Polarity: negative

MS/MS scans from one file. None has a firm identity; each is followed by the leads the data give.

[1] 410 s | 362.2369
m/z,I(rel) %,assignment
79.957,1.7,
106.981,1.5,C2H3O3S-
124.007,1.1,C2H6NO3S-
362.237,100.0,C18H36NO4S- (precursor)
Call: [M-H]- of C18H37NO4S; probably Tau-C16:0, CCCCCCCCCCCCCCCC(=O)NCCS(=O)(=O)O or a near isomer. Estimated probability 0.80.
Candidates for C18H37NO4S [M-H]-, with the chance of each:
Tau-C16:0, CCCCCCCCCCCCCCCC(=O)NCCS(=O)(=O)O 0.80
something else 0.20

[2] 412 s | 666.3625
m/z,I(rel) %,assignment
125.097,93.0,C8H13O-
126.101,38.1,
152.996,25.8,C3H6O5P-
187.098,17.5,C9H15O4-
201.113,60.4,C10H17O4-
202.117,37.6,
203.118,17.9,
255.233,100.0,C16H31O2-
256.237,52.5,
257.239,29.2,
579.331,84.8,C28H52O10P- (loss of C3H5NO2)
607.352,28.8,
Call: Tentatively the lipid PS 25:1;O2 (C31H58NO12P, [M-H]-). Estimated probability 0.94.

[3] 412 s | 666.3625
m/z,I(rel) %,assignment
78.959,84.6,O3P-
125.097,4.1,C8H13O-
152.996,14.8,C3H6O5P-
187.098,9.8,C9H15O4-
255.233,28.3,C16H31O2-
391.226,3.9,C19H36O6P-
579.330,48.3,C28H52O10P- (loss of C3H5NO2)
666.362,100.0,C31H57NO12P- (precursor)
Call: Probably PS 25:1;O2, C31H58NO12P, as [M-H]-. Estimated probability 0.83.

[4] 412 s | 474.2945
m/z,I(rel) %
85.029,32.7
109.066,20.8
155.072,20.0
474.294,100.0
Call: Tentatively Ambruticin, CCC1OC(C(C)=CC(C)C=CC2C(C)C2C=CC2OC(CC(=O)O)CC(O)C2O)CC=C1C (C28H42O6, [M-H]-). What was isolated is the M+1 isotope of that ion. Estimated probability 0.50.

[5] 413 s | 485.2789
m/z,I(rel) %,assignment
79.957,16.2,
96.960,100.0,HO4S-
122.976,5.7,C2H3O4S-
485.278,91.6,C22H45O9S- (precursor)
Call: Tentatively C12-alkyl-5-ethoxy-sulfate, CCCCCCCCCCCCOCCOCCOCCOCCOCCOS(=O)(=O)O or a related isomer (C22H46O9S, [M-H]-). Class: Organic sulfuric acids and derivatives. Estimated probability 0.51.
Candidates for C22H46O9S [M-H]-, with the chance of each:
C12-alkyl-5-ethoxy-sulfate, CCCCCCCCCCCCOCCOCCOCCOCCOCCOS(=O)(=O)O 0.51
something else 0.49

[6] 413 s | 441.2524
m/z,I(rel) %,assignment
79.957,0.9,
96.960,17.1,HO4S-
122.976,1.4,C2H3O4S-
309.258,0.9,
379.302,1.2,
397.312,0.6,
423.290,0.8,
441.252,100.0,C20H41O8S- (precursor)
Call: Tentatively CCCCCCCCCCCCOCCOCCOCCOCCOS(=O)(=O)O or a related isomer (C20H42O8S, [M-H]-). Estimated probability 0.58.
Candidates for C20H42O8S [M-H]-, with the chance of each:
CCCCCCCCCCCCOCCOCCOCCOCCOS(=O)(=O)O 0.58
something else 0.42

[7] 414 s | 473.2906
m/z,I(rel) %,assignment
57.034,16.4,C3H5O-
59.014,7.0,C2H3O2-
85.029,39.1,C4H5O2-
109.066,33.3,C7H9O-
113.061,17.7,C6H9O2-
137.061,10.1,C8H9O2-
155.071,30.9,C8H11O3-
429.302,7.6,C27H41O4- (loss of CO2)
473.291,100.0,C28H41O6- (precursor)
Call: Tentatively Ambruticin, CCC1OC(C(C)=CC(C)C=CC2C(C)C2C=CC2OC(CC(=O)O)CC(O)C2O)CC=C1C (C28H42O6, [M-H]-). Class: Organooxygen compounds. Estimated probability 0.56.
Candidates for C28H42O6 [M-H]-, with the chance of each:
Ambruticin, CCC1OC(C(C)=CC(C)C=CC2C(C)C2C=CC2OC(CC(=O)O)CC(O)C2O)CC=C1C 0.56
something else 0.44

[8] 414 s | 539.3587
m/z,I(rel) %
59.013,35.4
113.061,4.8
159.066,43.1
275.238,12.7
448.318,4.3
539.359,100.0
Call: Formula candidates: C30H51O8- 0.89. Assuming C30H51O8-: main product ions: 275.238 C19H31O-, 159.066 C7H11O4-, 113.061 C6H9O2-, 59.013 C2H3O2-.
